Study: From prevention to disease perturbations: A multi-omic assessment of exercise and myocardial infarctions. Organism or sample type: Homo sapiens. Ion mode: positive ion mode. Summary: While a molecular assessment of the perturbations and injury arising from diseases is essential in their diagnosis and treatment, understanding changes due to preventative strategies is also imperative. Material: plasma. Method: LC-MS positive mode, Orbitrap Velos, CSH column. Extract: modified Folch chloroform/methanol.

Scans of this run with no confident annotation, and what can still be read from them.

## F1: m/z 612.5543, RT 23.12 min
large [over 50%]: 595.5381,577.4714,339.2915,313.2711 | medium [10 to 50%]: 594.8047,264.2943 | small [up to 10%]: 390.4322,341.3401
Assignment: Composition C37H74NO5+; not identified further.

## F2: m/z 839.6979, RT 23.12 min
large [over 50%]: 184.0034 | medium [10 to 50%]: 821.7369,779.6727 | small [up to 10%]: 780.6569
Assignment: Tentative composition C49H96N2O6P+. A better scan would help confirm this.

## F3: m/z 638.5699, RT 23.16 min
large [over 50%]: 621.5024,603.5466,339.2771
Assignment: Tentative composition C39H76NO5+. Some main peaks are unassigned, so the spectrum may be mixed.

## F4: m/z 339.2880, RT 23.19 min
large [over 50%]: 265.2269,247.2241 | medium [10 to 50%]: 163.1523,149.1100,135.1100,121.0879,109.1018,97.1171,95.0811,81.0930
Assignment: Composition C21H39O3+; not identified further. A better scan would help confirm this. Some main peaks are unassigned, so the spectrum may be mixed.

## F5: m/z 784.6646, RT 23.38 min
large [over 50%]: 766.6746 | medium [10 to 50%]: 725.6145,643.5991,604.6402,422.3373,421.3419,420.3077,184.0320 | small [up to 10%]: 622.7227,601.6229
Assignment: Tentative composition C46H90NO8+. A better scan would help confirm this.

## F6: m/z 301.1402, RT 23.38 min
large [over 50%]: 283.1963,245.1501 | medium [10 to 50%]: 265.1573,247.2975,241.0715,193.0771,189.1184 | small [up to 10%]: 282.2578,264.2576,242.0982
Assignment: Tentative composition C16H22NaO4+. A better scan would help confirm this.

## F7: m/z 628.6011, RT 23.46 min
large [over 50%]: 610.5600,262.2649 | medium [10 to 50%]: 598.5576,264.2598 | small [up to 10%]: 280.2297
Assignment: Composition C42H78NO2+; not identified further. A better scan would help confirm this. Some main peaks are unassigned, so the spectrum may be mixed.

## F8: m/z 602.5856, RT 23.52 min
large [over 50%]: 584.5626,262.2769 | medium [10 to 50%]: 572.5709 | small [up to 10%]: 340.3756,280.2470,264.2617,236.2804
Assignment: Composition C40H76NO2+; not identified further. A better scan would help confirm this. Some main peaks are unassigned, so the spectrum may be mixed.
